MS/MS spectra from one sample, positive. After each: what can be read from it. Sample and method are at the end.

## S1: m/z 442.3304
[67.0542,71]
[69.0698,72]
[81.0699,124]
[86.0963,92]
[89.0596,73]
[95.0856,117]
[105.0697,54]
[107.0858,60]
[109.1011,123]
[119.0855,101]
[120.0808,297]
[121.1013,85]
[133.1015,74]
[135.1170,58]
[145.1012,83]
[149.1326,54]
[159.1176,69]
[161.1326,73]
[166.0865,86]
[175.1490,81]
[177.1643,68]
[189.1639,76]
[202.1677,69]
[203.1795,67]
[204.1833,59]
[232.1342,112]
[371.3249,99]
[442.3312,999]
Tentative composition C26H45NNaO3+. This ion alone may not settle the call. Estimated probability 0.73. Eluted at 9.4 min.
Peak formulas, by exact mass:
67.0542 C5H7+
69.0698 C5H9+
81.0699 C6H9+
86.0963 C5H12N+
95.0856 C7H11+
105.0697 C8H9+
107.0858 C8H11+
109.1011 C8H13+
119.0855 C9H11+
120.0808 C8H10N+
121.1013 C9H13+
133.1015 C10H13+
135.1170 C10H15+
145.1012 C11H13+
149.1326 C11H17+
159.1176 C12H15+
161.1326 C12H17+
166.0865 C9H12NO2+
175.1490 C13H19+
177.1643 C13H21+
189.1639 C14H21+
203.1795 C15H23+
232.1342 C14H18NO2+
442.3312 C26H45NNaO3+ (precursor)

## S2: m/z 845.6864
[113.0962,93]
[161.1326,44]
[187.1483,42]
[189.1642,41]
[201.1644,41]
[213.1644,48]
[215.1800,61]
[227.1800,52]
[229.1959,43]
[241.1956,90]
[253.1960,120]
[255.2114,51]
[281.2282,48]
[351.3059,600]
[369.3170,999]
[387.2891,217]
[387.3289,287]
Ion C52H93O8+, likely [2M+H]+ of C26H46O4; structure open. This ion alone may not settle the call. Estimated probability 0.76. Eluted at 9.5 min.
Peak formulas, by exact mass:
113.0962 C7H13O+
161.1326 C12H17+
187.1483 C14H19+
189.1642 C14H21+
201.1644 C15H21+
213.1644 C16H21+
215.1800 C16H23+
227.1800 C17H23+
229.1959 C17H25+
241.1956 C18H25+
253.1960 C19H25+
255.2114 C19H27+
351.3059 C26H39+
369.3170 C26H41O+
387.2891 C25H39O3+

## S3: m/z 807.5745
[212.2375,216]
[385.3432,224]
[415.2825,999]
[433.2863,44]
Tentative composition C48H80NaO8+. Estimated probability 0.72. Eluted at 9.5 min.
Peak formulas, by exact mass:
385.3432 C25H46NaO+
415.2825 C24H40NaO4+

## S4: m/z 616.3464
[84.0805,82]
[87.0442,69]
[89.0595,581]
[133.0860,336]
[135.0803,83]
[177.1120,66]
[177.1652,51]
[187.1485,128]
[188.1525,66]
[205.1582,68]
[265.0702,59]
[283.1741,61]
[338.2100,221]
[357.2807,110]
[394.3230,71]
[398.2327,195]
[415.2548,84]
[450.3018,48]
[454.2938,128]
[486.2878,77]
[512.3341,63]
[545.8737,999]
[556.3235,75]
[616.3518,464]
Tentative composition C32H51NNaO9+. This ion alone may not settle the call. Estimated probability 0.90. Eluted at 9.4 min.
Peak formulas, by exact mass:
84.0805 C5H10N+
87.0442 C4H7O2+
135.0803 C9H11O+
187.1485 C14H19+
205.1582 C14H21O+
265.0702 C13H13O6+
283.1741 C12H27O7+
338.2100 C20H29NNaO2+
398.2327 C24H32NO4+
450.3018 C29H40NO3+
454.2938 C26H41NNaO4+
512.3341 C29H47NNaO5+
556.3235 C30H47NNaO7+ loss of C2H4O2
616.3518 C32H51NNaO9+ (precursor)

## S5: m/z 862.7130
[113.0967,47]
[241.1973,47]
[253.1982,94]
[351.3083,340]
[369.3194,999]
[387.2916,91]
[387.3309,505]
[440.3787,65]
The ion is C52H96NO8+. This ion alone may not settle the call. Much of the strong signal is not assigned to this ion. Eluted at 9.5 min.

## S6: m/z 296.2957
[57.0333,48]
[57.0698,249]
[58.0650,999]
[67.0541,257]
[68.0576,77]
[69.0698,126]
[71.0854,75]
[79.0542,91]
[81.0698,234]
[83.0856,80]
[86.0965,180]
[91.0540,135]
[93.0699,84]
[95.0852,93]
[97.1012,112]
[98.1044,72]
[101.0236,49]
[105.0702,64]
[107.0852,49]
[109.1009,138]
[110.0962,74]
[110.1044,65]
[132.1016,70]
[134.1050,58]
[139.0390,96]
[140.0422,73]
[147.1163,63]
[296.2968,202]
Ion C19H38NO+, likely [M+H]+ of C19H37NO; structure open. Estimated probability 0.71. Eluted at 9.4 min.
Peak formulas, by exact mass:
57.0333 C3H5O+
57.0698 C4H9+
58.0650 C3H8N+
67.0541 C5H7+
69.0698 C5H9+
71.0854 C5H11+
79.0542 C6H7+
81.0698 C6H9+
83.0856 C6H11+
86.0965 C5H12N+
91.0540 C7H7+
93.0699 C7H9+
95.0852 C7H11+
97.1012 C7H13+
105.0702 C8H9+
107.0852 C8H11+
109.1009 C8H13+
110.0962 C7H12N+
147.1163 C11H15+
296.2968 C19H38NO+ (precursor)

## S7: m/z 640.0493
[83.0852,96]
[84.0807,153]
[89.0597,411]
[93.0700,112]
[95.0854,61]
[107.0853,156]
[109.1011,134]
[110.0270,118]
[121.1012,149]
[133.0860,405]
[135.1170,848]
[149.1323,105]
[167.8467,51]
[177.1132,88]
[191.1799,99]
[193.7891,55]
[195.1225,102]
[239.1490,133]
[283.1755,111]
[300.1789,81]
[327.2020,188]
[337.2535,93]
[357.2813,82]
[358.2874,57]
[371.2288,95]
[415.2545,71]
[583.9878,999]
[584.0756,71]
Precursor loses C4H8 to 583.9878. By mass alone: 149.1323 C11H17+, 135.1170 C10H15+, 133.0860 C6H13O3+, 121.1012 C9H13+, 109.1011 C8H13+, 107.0853 C8H11+, 95.0854 C7H11+, 93.0700 C7H9+, 89.0597 C4H9O2+, 84.0807 C5H10N+, 83.0852 C6H11+. Eluted at 9.4 min.

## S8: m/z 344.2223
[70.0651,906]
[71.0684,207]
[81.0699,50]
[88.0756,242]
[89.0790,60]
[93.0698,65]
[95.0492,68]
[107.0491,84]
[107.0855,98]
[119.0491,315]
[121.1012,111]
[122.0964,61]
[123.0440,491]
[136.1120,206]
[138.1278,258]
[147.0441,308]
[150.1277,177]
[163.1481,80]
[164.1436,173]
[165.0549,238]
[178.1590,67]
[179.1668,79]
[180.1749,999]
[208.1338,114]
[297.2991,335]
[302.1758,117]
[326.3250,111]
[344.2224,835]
Ion C21H30NO3+, likely [M+H]+ of C21H29NO3; structure open. Estimated probability 0.80. Eluted at 9.4 min.
Peak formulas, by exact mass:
70.0651 C4H8N+
81.0699 C6H9+
88.0756 C4H10NO+
93.0698 C7H9+
95.0492 C6H7O+
107.0491 C7H7O+
107.0855 C8H11+
119.0491 C8H7O+
121.1012 C9H13+
122.0964 C8H12N+
123.0440 C7H7O2+
136.1120 C9H14N+
138.1278 C9H16N+
147.0441 C9H7O2+
150.1277 C10H16N+
163.1481 C12H19+
164.1436 C11H18N+
165.0549 C9H9O3+
178.1590 C12H20N+
180.1749 C12H22N+
208.1338 C12H18NO2+
302.1758 C18H24NO3+ loss of C3H6
344.2224 C21H30NO3+ (precursor)

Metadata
Species: Burkholderia
Instrument: Orbitrap ID-X
Run details: extract: butanol; medium: 2S4G; method: Orbitrap ID-X LC-MS/MS
Study: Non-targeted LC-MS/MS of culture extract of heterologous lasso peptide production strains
